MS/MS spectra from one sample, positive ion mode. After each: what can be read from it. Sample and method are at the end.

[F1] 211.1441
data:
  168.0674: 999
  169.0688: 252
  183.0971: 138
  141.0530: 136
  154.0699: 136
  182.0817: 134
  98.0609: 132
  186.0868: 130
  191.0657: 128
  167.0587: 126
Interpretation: Best ion formula, uncertain: C11H19N2O2+. Much of the strong signal is not assigned to this ion. RT 195 s.

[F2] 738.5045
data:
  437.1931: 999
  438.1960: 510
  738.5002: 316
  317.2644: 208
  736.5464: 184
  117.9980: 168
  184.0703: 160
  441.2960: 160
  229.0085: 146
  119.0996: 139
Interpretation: Best ion formula, uncertain: C41H73NO8P+. A better scan would help confirm this. RT 371 s.

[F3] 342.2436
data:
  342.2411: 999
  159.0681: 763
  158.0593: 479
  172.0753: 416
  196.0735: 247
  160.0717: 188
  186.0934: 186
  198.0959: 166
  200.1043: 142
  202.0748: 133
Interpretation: Best ion formula, uncertain: C22H32NO2+. RT 435 s.

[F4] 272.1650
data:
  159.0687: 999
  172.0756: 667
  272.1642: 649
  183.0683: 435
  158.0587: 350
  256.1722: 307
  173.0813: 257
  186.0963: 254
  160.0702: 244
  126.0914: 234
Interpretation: Main product ions: 172.0756 C11H10NO+, 158.0587 C10H8NO+, 126.0914 C7H12NO+. Likely formula C17H21NO2 ([M+H]+, ion C17H22NO2+). RT 291 s.

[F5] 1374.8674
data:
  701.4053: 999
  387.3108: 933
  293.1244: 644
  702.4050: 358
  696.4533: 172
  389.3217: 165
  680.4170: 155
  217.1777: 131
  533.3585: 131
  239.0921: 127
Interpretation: Composition C68H128NO26+; not identified further. This ion alone may not settle the call. RT 457 s.

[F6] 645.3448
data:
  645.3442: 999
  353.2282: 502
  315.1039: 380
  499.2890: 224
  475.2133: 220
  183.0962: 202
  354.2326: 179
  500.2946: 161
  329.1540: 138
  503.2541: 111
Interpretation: Likely formula C30H54O13 ([M+Na]+, ion C30H54NaO13+). Confidence 0.75. RT 379 s.
Possible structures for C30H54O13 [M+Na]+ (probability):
- CCCCCCCC(CC(=O)O)OC(=O)CC(CCCCC)OC1OC(C)C(O)C(O)C1OC1OC(C)C(O)C(O)C1O, p=39%
- CCCCCCCC(CC(=O)OC(CCCCC)CC(=O)O)OC1OC(C)C(O)C(O)C1OC1OC(C)C(O)C(O)C1O, p=5%
- other, p=56%

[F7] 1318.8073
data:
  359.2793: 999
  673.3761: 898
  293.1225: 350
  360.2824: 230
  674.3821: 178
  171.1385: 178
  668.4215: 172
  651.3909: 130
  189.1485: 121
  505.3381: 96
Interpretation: Likely formula C32H58O13 ([2M+NH4]+, ion C64H120NO26+). This ion alone may not settle the call. Confidence 0.75. RT 416 s.

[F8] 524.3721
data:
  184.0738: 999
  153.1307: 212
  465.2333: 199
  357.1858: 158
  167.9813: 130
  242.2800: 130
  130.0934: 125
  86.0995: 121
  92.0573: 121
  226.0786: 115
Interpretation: Composition C26H55NO7P+; not identified further. RT 440 s.

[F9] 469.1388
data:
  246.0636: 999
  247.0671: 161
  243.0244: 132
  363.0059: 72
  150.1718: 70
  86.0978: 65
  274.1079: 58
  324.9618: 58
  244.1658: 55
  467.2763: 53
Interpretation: [2M+Na]+ of C13H9N3O, probably phenazine-1-carboxamide, NC(=O)c1cccc2nc3ccccc3nc12. This ion alone may not settle the call. Confidence 0.84. RT 261 s.

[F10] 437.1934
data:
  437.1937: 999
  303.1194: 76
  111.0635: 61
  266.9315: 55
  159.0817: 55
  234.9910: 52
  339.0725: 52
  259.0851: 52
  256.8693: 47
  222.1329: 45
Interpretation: Best ion formula, uncertain: C24H30NaO6+. A better scan would help confirm this. RT 365 s.

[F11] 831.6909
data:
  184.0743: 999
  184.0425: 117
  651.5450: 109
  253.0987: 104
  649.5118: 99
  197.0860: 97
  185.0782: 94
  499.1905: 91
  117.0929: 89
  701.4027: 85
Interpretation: Best ion formula, uncertain: C47H96N2O7P+. A better scan would help confirm this. Confidence 0.73. RT 459 s.

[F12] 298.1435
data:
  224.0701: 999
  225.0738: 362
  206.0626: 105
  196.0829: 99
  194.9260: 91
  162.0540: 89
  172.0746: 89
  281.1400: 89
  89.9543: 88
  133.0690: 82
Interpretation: Likely formula C18H19NO3 ([M+H]+, ion C18H20NO3+). Confidence 0.81. RT 344 s.

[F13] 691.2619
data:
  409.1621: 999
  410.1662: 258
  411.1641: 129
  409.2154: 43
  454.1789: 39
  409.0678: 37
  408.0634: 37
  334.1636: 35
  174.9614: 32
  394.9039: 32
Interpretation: Best ion formula, uncertain: C32H44NaO15+. A better scan would help confirm this. Confidence 0.75. RT 341 s.

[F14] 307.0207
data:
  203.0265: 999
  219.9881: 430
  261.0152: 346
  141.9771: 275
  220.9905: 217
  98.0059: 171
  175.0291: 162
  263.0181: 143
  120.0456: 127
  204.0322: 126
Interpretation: Assigned ions: 261.0152 C12H9N2OS2+, 219.9881 C10H6NOS2+, 203.0265 C10H7N2OS+. Likely formula C13H10N2O3S2 ([M+H]+, ion C13H11N2O3S2+). Confidence 0.79. RT 311 s.
Possible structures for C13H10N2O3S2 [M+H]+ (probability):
- O=C(O)C1CSC(c2csc(-c3ccccc3O)n2)=N1, p=38%
- O=C(O)C1CSC(C=Cc2nc3ccc(O)cc3s2)=N1, p=3%
- other, p=59%

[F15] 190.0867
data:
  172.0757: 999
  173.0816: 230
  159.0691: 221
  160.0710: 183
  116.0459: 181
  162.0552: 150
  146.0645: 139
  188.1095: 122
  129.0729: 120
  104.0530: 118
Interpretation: Peaks explained: 172.0757 C11H10NO+, 162.0552 C9H8NO2+. Likely formula C11H11NO2 ([M+H]+, ion C11H12NO2+). Much of the strong signal is not assigned to this ion. RT 213 s.

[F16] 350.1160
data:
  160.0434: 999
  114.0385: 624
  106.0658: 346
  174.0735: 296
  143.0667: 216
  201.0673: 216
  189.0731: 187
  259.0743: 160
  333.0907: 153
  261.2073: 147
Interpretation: Tentatively Ampicillin, CC1(C)SC2C(NC(=O)C(N)c3ccccc3)C(=O)N2C1C(=O)O or a related isomer (C16H19N3O4S, [M+H]+). Confidence 0.56. RT 264 s.
Possible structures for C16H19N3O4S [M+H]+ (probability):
- Ampicillin, CC1(C)SC2C(NC(=O)C(N)c3ccccc3)C(=O)N2C1C(=O)O, p=56%
- Penicillin T, CC1(C)SC2C(NC(=O)Cc3ccc(N)cc3)C(=O)N2C1C(=O)O, p=7%
- CC1(C)SC(=O)C(NC(=O)C(N)c2ccccc2)=CNC1C(=O)O, p=4%
- other, p=33%

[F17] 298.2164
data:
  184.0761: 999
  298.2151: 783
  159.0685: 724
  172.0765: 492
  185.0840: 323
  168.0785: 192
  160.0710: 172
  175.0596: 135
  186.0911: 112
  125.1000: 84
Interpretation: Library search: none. Ranked ion formulas (unconfirmed): C20H28NO+ (47% of fragment height). If right, neutral C20H27NO, [M+H]+. Under C20H28NO+: fragment formulas: 186.0911 C12H12NO+, 184.0761 C12H10NO+, 172.0765 C11H10NO+. RT 420 s.

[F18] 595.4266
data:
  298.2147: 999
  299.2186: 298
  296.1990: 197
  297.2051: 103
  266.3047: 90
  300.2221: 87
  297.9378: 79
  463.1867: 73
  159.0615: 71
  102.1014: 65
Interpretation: Main product ions: 298.2147 C20H28NO+, 296.1990 C20H26NO+. Best ion formula, uncertain: C40H55N2O2+. Confidence 0.54. RT 394 s.

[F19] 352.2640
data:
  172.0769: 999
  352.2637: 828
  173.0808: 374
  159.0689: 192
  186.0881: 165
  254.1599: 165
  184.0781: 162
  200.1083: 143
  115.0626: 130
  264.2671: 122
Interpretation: Composition C24H34NO+; not identified further. RT 451 s.

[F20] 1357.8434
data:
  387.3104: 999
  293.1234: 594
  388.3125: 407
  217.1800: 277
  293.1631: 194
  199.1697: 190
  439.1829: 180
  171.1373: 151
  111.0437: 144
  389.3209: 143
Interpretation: Best ion formula, uncertain: C68H125O26+. Confidence 0.75. RT 456 s.
Possible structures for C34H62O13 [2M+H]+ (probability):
- CCCCCCCCCC(CC(=O)OC(CCCCCCC)CC(=O)O)OC1OC(C)C(O)C(O)C1OC1OC(C)C(O)C(O)C1O, p=10%
- CCCCCCCCCC(CC(=O)O)OC(=O)CC(CCCCCCC)OC1OC(C)C(O)C(O)C1OC1OC(C)C(O)C(O)C1O, p=7%
- other, p=83%

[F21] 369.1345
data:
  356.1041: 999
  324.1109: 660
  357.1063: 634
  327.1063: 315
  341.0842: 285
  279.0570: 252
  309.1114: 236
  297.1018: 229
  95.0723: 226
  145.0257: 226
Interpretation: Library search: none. Formula: undetermined. Neutral losses: CH3NO to 324.1109, C2H4O2 to 309.1114. RT 316 s.

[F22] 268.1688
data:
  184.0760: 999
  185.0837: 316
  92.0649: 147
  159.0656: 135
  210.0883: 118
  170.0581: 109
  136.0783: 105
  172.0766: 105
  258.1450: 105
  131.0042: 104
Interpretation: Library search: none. Ranked ion formulas (unconfirmed): C18H22NO+ (30% of fragment height). RT 394 s.

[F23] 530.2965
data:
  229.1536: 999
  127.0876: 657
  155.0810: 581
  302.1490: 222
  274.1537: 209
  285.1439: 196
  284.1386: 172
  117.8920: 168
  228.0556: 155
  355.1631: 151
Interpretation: Best ion formula, uncertain: C27H40N5O6+. Confidence 0.54. RT 239 s.
Possible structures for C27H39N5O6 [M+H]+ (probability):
- CCC(C)C(NC(=O)C1CCCN1C(=O)C(Cc1ccccc1)NC(=O)C1CCCN1C(=O)CN)C(=O)O, p=19%
- CC(C)CC(NC(=O)C1CCCN1C(=O)C(Cc1ccccc1)NC(=O)C1CCCN1C(=O)CN)C(=O)O, p=9%
- other, p=72%

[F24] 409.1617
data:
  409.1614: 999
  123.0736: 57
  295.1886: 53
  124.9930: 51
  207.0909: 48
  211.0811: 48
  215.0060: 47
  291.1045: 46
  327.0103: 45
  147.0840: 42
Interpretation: Best ion formula, uncertain: C22H26NaO6+. A better scan would help confirm this. RT 337 s.

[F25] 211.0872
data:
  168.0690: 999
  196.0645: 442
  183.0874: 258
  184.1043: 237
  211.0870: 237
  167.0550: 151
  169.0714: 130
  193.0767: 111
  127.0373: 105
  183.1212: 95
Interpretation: Likely formula C13H10N2O ([M+H]+, ion C13H11N2O+). Confidence 0.89. RT 147 s.
Possible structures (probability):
- 1-Methoxyphenazine, COc1cccc2nc3ccccc3nc12 as [M+H]+, p=4%
- C[n+]1c2ccccc2nc2cc(O)ccc21 as [M]+, p=4%
- Pyocyanin, C[n+]1c2ccccc2nc2c([O-])cccc21 as [M+H]+, p=3%
- other, p=89%

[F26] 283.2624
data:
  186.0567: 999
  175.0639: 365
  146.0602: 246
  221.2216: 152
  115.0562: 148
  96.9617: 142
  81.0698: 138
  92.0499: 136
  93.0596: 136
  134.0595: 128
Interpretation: Best ion formula, uncertain: C18H35O2+. A better scan would help confirm this. Much of the strong signal is not assigned to this ion. RT 459 s.

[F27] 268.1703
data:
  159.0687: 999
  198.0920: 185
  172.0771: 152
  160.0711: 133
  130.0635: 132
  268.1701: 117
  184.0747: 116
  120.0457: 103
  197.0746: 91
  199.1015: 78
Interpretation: Assigned ions: 198.0920 C13H12NO+, 184.0747 C12H10NO+, 172.0771 C11H10NO+. Likely formula C18H21NO ([M+H]+, ion C18H22NO+). Likely class: Quinolines and derivatives. Confidence 0.82. RT 323 s.

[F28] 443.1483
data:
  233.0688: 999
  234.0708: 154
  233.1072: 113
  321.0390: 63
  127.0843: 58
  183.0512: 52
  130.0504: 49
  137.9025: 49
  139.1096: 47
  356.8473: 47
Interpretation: Tentatively Pyocyanin, C[n+]1c2ccccc2nc2c([O-])cccc21 (C13H10N2O, [2M+Na]+). This ion alone may not settle the call. Confidence 0.63. RT 160 s.

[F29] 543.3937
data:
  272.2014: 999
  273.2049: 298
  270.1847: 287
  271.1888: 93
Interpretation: Fragments: 272.2014 C18H26NO+, 270.1847 C18H24NO+. Best ion formula, uncertain: C36H51N2O2+. Confidence 0.82. RT 376 s.

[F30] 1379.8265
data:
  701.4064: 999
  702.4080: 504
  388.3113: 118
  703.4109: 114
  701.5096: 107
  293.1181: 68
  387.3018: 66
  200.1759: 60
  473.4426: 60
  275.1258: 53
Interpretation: Composition C68H124NaO26+; not identified further. This ion alone may not settle the call. Much of the strong signal is not assigned to this ion. RT 457 s.

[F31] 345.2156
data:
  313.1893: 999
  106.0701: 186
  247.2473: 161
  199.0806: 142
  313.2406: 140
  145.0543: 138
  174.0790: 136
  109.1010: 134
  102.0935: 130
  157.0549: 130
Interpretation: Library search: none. Formula: undetermined. Neutral losses: CH4O to 313.1893. Small ions: 109.1010 C8H13+. RT 360 s.

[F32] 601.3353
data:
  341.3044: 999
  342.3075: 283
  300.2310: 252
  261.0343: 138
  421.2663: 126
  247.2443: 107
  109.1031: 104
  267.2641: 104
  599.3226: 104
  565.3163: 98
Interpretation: Main product ions: 565.3163 C27H50O10P+, 341.3044 C21H41O3+. Tentatively the lipid LPI 18:0 (C27H53O12P, [M+H]+). Confidence 0.57. RT 425 s.

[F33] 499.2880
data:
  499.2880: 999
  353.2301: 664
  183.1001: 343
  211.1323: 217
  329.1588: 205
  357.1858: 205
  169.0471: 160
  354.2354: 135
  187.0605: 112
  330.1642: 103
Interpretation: Peaks explained: 357.1858 C16H30NaO7+, 187.0605 C8H11O5+, 169.0471 C6H10NaO4+. Tentatively CCCCCCCC(CC(=O)O)OC(=O)CC(CCCCC)OC1OC(C)C(O)C(O)C1O or a related isomer (C24H44O9, [M+Na]+). Likely class: Fatty Acyls. Confidence 0.52. RT 402 s.
Possible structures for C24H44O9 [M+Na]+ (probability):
- CCCCCCCC(CC(=O)O)OC(=O)CC(CCCCC)OC1OC(C)C(O)C(O)C1O, p=14%
- CCCCCCCC(CC(=O)OC(CCCCC)CC(=O)O)OC1OC(C)C(O)C(O)C1O (in silico), p=5%
- other, p=81%

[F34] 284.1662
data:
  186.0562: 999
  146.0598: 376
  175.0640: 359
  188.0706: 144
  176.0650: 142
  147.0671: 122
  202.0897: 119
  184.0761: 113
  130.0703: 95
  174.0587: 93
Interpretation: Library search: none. Ranked ion formulas (unconfirmed): C18H22NO2+ (67% of fragment height). RT 412 s.

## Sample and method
Species named by the depositors: Homo sapiens
MS platform: maXis
Study design: Cystic fibrosis bacterial and fungal isolates were grown in artificial sputum medium in plate format and profiled by LC-MS/MS. The design is a collection of isolates with blanks and mixed-culture controls, not a designed comparison.
Preparation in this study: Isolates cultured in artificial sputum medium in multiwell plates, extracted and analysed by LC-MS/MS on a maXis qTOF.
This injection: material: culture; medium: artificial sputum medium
Project: CF Strains ASM Media
Accession: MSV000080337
